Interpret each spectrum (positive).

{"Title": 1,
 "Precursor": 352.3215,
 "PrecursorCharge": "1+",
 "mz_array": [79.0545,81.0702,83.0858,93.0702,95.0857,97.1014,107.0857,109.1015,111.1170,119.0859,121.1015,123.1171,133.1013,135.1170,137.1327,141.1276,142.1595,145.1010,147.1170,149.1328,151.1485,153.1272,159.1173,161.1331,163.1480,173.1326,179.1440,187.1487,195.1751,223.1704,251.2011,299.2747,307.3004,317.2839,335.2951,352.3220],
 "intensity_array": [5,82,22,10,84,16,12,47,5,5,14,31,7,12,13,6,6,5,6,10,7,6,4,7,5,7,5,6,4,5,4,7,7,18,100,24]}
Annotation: Tentatively the lipid FA 22:3 (C22H38O2, [M+NH4]+). Estimated probability 0.55. Retention time: 665 s.
Fragment ions: 352.3220 C22H42NO2+ precursor; 335.2951 C22H39O2+; 317.2839 C22H37O+; 307.3004 C21H39O+; 299.2747 C22H35+; 251.2011 C16H27O2+; 223.1704 C14H23O2+; 195.1751 C13H23O+; 187.1487 C14H19+; 179.1440 C12H19O+; 173.1326 C13H17+; 163.1480 C12H19+; 161.1331 C12H17+; 159.1173 C12H15+; 153.1272 C10H17O+; 151.1485 C11H19+; 149.1328 C11H17+; 147.1170 C11H15+; 145.1010 C11H13+; 141.1276 C9H17O+; 137.1327 C10H17+; 135.1170 C10H15+; 133.1013 C10H13+; 123.1171 C9H15+; 121.1015 C9H13+; 119.0859 C9H11+; 111.1170 C8H15+; 109.1015 C8H13+; 107.0857 C8H11+; 97.1014 C7H13+; 95.0857 C7H11+; 93.0702 C7H9+; 83.0858 C6H11+; 81.0702 C6H9+; 79.0545 C6H7+

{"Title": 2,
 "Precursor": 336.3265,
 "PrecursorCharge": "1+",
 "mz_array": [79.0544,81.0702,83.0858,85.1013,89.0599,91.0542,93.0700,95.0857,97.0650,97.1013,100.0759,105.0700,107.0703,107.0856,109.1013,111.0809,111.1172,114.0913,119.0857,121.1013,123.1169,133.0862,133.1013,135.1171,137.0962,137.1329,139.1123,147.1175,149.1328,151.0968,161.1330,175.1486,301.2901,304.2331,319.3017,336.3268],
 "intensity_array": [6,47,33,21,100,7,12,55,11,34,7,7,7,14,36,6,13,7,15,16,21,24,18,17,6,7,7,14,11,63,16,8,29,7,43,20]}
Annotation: Ion formula probably C22H42NO+. Estimated probability 0.87. Retention time: 660 s.
Fragment ions: 336.3268 C22H42NO+ precursor; 301.2901 C22H37+; 175.1486 C13H19+; 161.1330 C12H17+; 149.1328 C11H17+; 147.1175 C11H15+; 139.1123 C9H15O+; 137.1329 C10H17+; 137.0962 C9H13O+; 135.1171 C10H15+; 133.1013 C10H13+; 123.1169 C9H15+; 121.1013 C9H13+; 119.0857 C9H11+; 114.0913 C6H12NO+; 111.1172 C8H15+; 111.0809 C7H11O+; 109.1013 C8H13+; 107.0856 C8H11+; 105.0700 C8H9+; 100.0759 C5H10NO+; 97.1013 C7H13+; 97.0650 C6H9O+; 95.0857 C7H11+; 93.0700 C7H9+; 91.0542 C7H7+; 85.1013 C6H13+; 83.0858 C6H11+; 81.0702 C6H9+; 79.0544 C6H7+

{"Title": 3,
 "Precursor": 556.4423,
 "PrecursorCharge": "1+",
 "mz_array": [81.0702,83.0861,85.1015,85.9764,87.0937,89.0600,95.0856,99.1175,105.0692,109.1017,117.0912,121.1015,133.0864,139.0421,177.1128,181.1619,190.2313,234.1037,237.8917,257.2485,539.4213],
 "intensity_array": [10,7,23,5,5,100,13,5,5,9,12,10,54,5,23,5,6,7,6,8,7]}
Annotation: Tentatively Octaethylene glycol monododecyl ether, CCCCCCCCCCCCOCCOCCOCCOCCOCCOCCOCCOCCO or a related isomer (C28H58O9, [M+NH4]+). Class: Organooxygen compounds. Estimated probability 0.54. Retention time: 655 s.
Fragment ions: 257.2485 C16H33O2+; 177.1128 C8H17O4+; 133.0864 C6H13O3+; 121.1015 C9H13+; 117.0912 C6H13O2+; 109.1017 C8H13+; 105.0692 C8H9+; 99.1175 C7H15+; 95.0856 C7H11+; 89.0600 C4H9O2+; 85.1015 C6H13+; 83.0861 C6H11+; 81.0702 C6H9+
Ranked candidates for C28H58O9 [M+NH4]+: Octaethylene glycol monododecyl ether, CCCCCCCCCCCCOCCOCCOCCOCCOCCOCCOCCOCCO (0.54); none of these (0.46)

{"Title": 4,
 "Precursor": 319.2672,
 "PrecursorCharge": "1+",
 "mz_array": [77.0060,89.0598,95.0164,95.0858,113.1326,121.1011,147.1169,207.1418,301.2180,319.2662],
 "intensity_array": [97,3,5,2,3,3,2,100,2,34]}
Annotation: Tentative formulas, best first: C18H39O2S+ (score 0.12, explains 86%). Retention time: 666 s.

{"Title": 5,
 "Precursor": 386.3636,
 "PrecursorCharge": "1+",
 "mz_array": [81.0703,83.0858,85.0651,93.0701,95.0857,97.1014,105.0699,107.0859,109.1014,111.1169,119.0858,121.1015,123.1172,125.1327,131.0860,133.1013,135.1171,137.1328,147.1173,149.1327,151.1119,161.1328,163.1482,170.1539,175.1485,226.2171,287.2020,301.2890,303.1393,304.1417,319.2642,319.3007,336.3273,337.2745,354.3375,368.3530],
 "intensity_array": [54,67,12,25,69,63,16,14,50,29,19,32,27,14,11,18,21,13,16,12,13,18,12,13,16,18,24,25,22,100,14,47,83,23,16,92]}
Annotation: Likely formula C23H47NO3 ([M+H]+, ion C23H48NO3+). Class: Fatty Acyls. Estimated probability 0.84. Retention time: 662 s.
Fragment ions: 368.3530 C23H46NO2+; 354.3375 C22H44NO2+; 336.3273 C22H42NO+; 319.3007 C22H39O+; 301.2890 C22H37+; 226.2171 C14H28NO+; 175.1485 C13H19+; 170.1539 C10H20NO+; 163.1482 C12H19+; 161.1328 C12H17+; 151.1119 C10H15O+; 149.1327 C11H17+; 147.1173 C11H15+; 137.1328 C10H17+; 135.1171 C10H15+; 133.1013 C10H13+; 131.0860 C10H11+; 125.1327 C9H17+; 123.1172 C9H15+; 121.1015 C9H13+; 119.0858 C9H11+; 111.1169 C8H15+; 109.1014 C8H13+; 107.0859 C8H11+; 105.0699 C8H9+; 97.1014 C7H13+; 95.0857 C7H11+; 93.0701 C7H9+; 85.0651 C5H9O+; 83.0858 C6H11+; 81.0703 C6H9+

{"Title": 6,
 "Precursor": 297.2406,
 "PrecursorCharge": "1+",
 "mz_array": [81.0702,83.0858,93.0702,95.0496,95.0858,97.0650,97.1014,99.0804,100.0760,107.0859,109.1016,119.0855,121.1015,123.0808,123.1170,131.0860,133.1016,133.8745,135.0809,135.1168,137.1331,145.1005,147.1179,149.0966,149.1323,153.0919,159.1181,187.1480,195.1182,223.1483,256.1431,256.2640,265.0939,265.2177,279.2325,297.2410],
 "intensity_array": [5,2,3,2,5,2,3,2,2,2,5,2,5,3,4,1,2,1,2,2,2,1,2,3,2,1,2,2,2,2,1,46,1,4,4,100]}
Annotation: The ion is C16H34NaO3+. This ion alone may not settle the call. Retention time: 659 s.

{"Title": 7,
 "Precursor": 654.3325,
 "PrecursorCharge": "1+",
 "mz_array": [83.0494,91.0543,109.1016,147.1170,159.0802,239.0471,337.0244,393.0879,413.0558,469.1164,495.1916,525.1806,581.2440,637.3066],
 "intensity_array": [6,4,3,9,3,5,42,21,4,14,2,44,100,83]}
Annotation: Tentatively CC(C)(C)c1ccc(OP2(=O)OCC3(CO2)COP(=O)(Oc2ccc(C(C)(C)C)cc2C(C)(C)C)OC3)c(C(C)(C)C)c1 (C33H50O8P2, [M+NH4]+). Class: Organic phosphoric acids and derivatives. Estimated probability 0.66. Retention time: 665 s.
Fragment ions: 637.3066 C33H51O8P2+; 581.2440 C29H43O8P2+; 525.1806 C25H35O8P2+; 393.0879 C15H23O8P2+; 337.0244 C11H15O8P2+; 239.0471 C11H12O4P+; 147.1170 C11H15+; 83.0494 C5H7O+
Ranked candidates for C33H50O8P2 [M+NH4]+: CC(C)(C)c1ccc(OP2(=O)OCC3(CO2)COP(=O)(Oc2ccc(C(C)(C)C)cc2C(C)(C)C)OC3)c(C(C)(C)C)c1 (0.66); none of these (0.34)

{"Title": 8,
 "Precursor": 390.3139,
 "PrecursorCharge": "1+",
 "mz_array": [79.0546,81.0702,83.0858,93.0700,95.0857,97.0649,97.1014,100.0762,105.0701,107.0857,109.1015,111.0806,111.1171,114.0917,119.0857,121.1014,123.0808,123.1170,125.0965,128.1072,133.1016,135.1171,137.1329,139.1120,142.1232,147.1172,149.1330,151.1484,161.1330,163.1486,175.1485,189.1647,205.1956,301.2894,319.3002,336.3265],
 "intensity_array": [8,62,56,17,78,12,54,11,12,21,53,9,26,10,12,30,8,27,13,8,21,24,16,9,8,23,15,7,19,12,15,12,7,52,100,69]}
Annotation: By mass alone: 163.1486 C12H19+, 161.1330 C12H17+, 151.1484 C11H19+, 149.1330 C11H17+, 147.1172 C11H15+, 142.1232 C8H16NO+, 139.1120 C9H15O+, 137.1329 C10H17+, 135.1171 C10H15+, 133.1016 C10H13+, 128.1072 C7H14NO+, 125.0965 C8H13O+, 123.1170 C9H15+, 123.0808 C8H11O+, 121.1014 C9H13+, 119.0857 C9H11+, 114.0917 C6H12NO+, 111.1171 C8H15+, 111.0806 C7H11O+, 109.1015 C8H13+, 107.0857 C8H11+, 105.0701 C8H9+, 100.0762 C5H10NO+, 97.1014 C7H13+, 97.0649 C6H9O+, 95.0857 C7H11+, 93.0700 C7H9+, 83.0858 C6H11+, 81.0702 C6H9+, 79.0546 C6H7+. Retention time: 669 s.

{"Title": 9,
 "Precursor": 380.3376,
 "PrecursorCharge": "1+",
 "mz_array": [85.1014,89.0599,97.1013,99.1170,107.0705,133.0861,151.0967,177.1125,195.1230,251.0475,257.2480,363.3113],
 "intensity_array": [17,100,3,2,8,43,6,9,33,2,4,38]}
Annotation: [M+NH4]+ of C20H42O5; probably 3,6,9,12-Tetraoxatetracosan-1-ol, CCCCCCCCCCCCOCCOCCOCCOCCO or a near isomer. Class: Organooxygen compounds. Estimated probability 0.83. Retention time: 657 s.
Fragment ions: 363.3113 C20H43O5+; 195.1230 C8H19O5+; 151.0967 C6H15O4+; 107.0705 C4H11O3+; 85.1014 C6H13+
Ranked candidates for C20H42O5 [M+NH4]+: 3,6,9,12-Tetraoxatetracosan-1-ol, CCCCCCCCCCCCOCCOCCOCCOCCO (0.83); 2-[2-[2-[2-(3-methylundecoxy)ethoxy]ethoxy]ethoxy]ethanol, CCCCCCCCC(C)CCOCCOCCOCCOCCO (0.06); none of these (0.11)

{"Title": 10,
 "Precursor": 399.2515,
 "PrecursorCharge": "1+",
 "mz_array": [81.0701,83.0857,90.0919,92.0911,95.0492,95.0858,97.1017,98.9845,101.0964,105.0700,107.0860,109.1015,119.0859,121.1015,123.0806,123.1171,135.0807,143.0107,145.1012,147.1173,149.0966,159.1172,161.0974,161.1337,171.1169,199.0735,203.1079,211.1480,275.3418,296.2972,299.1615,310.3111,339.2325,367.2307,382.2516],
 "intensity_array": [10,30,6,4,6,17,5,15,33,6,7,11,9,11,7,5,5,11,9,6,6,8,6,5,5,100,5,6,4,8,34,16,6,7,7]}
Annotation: Likely Tri(butoxyethyl)phosphate, CCCCOCCOP(=O)(OCCOCCCC)OCCOCCCC (C18H39O7P, [M+H]+). Class: Organic phosphoric acids and derivatives. Estimated probability 0.86. Retention time: 656 s.
Fragment ions: 299.1615 C12H28O6P+ (piece *OP(=O)(OCCOCCCC)OCCOCCCC); 211.1480 C16H19+; 203.1079 C13H15O2+; 199.0735 C6H16O5P+; 171.1169 C13H15+; 161.1337 C12H17+; 159.1172 C12H15+; 149.0966 C10H13O+; 147.1173 C11H15+; 145.1012 C11H13+; 143.0107 C2H8O5P+; 135.0807 C9H11O+; 123.1171 C9H15+; 123.0806 C8H11O+; 121.1015 C9H13+; 119.0859 C9H11+; 109.1015 C8H13+; 107.0860 C8H11+; 105.0700 C8H9+; 101.0964 C6H13O+ (piece *CCOCCCC); 98.9845 H4O4P+; 97.1017 C7H13+; 95.0858 C7H11+; 95.0492 C6H7O+; 83.0857 C6H11+; 81.0701 C6H9+
Ranked candidates for C18H39O7P [M+H]+: Tri(butoxyethyl)phosphate, CCCCOCCOP(=O)(OCCOCCCC)OCCOCCCC (0.86); none of these (0.14)

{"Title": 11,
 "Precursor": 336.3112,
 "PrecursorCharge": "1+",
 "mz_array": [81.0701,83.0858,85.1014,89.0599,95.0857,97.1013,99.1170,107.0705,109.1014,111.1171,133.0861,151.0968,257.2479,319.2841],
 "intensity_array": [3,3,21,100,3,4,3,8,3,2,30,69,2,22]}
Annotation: [M+NH4]+ of C18H38O4; probably Triethylene Glycol Monododecyl Ether, CCCCCCCCCCCCOCCOCCOCCO or a near isomer. Class: Organooxygen compounds. Estimated probability 0.72. Retention time: 658 s.
Fragment ions: 319.2841 C18H39O4+; 151.0968 C6H15O4+; 107.0705 C4H11O3+; 97.1013 C7H13+; 85.1014 C6H13+
Ranked candidates for C18H38O4 [M+NH4]+: Triethylene Glycol Monododecyl Ether, CCCCCCCCCCCCOCCOCCOCCO (0.72); 2-[2-[2-(10-methylundecoxy)ethoxy]ethoxy]ethanol, CC(C)CCCCCCCCCOCCOCCOCCO (0.06); 2-[2-[2-(3-methylundecoxy)ethoxy]ethoxy]ethanol, CCCCCCCCC(C)CCOCCOCCOCCO (0.05); 2-[2-[2-(9-methylundecoxy)ethoxy]ethoxy]ethanol, CCC(C)CCCCCCCCOCCOCCOCCO (0.04); 2-[2-[2-(5-methylundecoxy)ethoxy]ethoxy]ethanol, CCCCCCC(C)CCCCOCCOCCOCCO (0.03); none of these (0.10)

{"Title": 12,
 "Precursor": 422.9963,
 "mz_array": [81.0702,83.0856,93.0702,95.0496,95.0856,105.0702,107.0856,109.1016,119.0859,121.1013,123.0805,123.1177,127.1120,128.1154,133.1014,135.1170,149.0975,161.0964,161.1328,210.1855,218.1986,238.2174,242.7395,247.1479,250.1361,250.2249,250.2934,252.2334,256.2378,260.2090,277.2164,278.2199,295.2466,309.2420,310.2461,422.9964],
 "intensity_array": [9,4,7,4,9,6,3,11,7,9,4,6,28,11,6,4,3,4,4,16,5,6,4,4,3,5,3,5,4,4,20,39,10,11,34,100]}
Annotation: By mass alone: 161.1328 C12H17+, 135.1170 C10H15+, 133.1014 C10H13+, 127.1120 C8H15O+, 123.1177 C9H15+, 123.0805 C8H11O+, 121.1013 C9H13+, 119.0859 C9H11+, 109.1016 C8H13+, 107.0856 C8H11+, 105.0702 C8H9+, 95.0856 C7H11+, 95.0496 C6H7O+, 93.0702 C7H9+, 83.0856 C6H11+, 81.0702 C6H9+. Retention time: 668 s.

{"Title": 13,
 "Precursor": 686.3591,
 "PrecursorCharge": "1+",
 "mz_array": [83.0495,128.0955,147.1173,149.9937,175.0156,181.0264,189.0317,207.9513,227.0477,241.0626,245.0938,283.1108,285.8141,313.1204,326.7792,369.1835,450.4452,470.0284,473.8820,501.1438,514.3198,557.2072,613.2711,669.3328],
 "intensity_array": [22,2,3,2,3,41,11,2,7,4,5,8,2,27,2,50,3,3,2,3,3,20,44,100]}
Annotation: Likely formula C34H54O9P2 ([M+NH4]+, ion C34H58NO9P2+). Estimated probability 0.78. Retention time: 666 s.
Fragment ions: 669.3328 C34H55O9P2+; 613.2711 C30H47O9P2+; 557.2072 C26H39O9P2+; 369.1835 C19H30O5P+; 313.1204 C15H22O5P+; 283.1108 C14H20O4P+; 245.0938 C11H18O4P+; 227.0477 C10H12O4P+; 189.0317 C7H10O4P+; 181.0264 C5H10O5P+; 83.0495 C5H7O+

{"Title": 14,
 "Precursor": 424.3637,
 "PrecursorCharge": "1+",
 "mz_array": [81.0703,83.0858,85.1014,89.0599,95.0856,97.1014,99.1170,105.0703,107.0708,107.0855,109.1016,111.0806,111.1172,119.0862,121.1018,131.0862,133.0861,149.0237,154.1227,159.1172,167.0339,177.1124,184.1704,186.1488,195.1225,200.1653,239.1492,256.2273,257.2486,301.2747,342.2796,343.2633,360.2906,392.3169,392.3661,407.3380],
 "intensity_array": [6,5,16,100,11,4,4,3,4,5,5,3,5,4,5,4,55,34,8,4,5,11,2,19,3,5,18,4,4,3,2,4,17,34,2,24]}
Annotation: [M+NH4]+ of C22H46O6; probably Laureth-5, CCCCCCCCCCCCOCCOCCOCCOCCOCCO or a near isomer. Class: Organooxygen compounds. Estimated probability 0.75. Retention time: 658 s.
Fragment ions: 407.3380 C22H47O6+; 239.1492 C10H23O6+; 200.1653 C11H22NO2+; 186.1488 C10H20NO2+; 154.1227 C9H16NO+; 121.1018 C9H13+; 111.1172 C8H15+; 109.1016 C8H13+; 107.0855 C8H11+; 97.1014 C7H13+; 95.0856 C7H11+; 85.1014 C6H13+; 83.0858 C6H11+; 81.0703 C6H9+
Ranked candidates for C22H46O6 [M+NH4]+: Laureth-5, CCCCCCCCCCCCOCCOCCOCCOCCOCCO (0.75); none of these (0.25)

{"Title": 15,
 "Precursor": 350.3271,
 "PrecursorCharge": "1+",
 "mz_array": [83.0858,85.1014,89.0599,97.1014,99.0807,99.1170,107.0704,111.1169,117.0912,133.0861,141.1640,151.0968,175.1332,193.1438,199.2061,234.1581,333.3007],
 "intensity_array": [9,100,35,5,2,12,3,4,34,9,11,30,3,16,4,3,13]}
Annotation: Likely formula C19H40O4 ([M+NH4]+, ion C19H44NO4+). Class: Organooxygen compounds. Estimated probability 0.87. Retention time: 670 s.
Fragment ions: 333.3007 C19H41O4+; 193.1438 C9H21O4+; 151.0968 C6H15O4+; 141.1640 C10H21+; 117.0912 C6H13O2+; 99.1170 C7H15+; 97.1014 C7H13+; 85.1014 C6H13+; 83.0858 C6H11+
Ranked candidates for C19H40O4 [M+NH4]+: 2-[2-(2-tridecoxyethoxy)ethoxy]ethanol, CCCCCCCCCCCCCOCCOCCOCCO (0.46); 2-[2-[2-(11-methyldodecoxy)ethoxy]ethoxy]ethanol, CC(C)CCCCCCCCCCOCCOCCOCCO (0.05); CCCCCCCCCCCCOCCCOCCOCCO (in silico) (0.03); none of these (0.46)

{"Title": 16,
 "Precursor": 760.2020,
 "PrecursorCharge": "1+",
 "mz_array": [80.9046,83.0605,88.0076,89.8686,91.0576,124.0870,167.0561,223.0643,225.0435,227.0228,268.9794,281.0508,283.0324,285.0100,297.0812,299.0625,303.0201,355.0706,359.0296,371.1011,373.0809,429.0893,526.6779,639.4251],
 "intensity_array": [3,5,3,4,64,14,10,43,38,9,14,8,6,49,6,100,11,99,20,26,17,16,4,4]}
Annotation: Reads as siloxane background ion. Estimated probability 0.95. Retention time: 662 s.

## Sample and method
Source given for the study: environmental samples
MS platform: Q Exactive
Preparation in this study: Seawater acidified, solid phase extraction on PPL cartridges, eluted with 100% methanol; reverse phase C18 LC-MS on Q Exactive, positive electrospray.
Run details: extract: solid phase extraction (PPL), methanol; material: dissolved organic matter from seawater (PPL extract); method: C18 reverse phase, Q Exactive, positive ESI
Study: Lab ETNP 2017 and 2018
Accession: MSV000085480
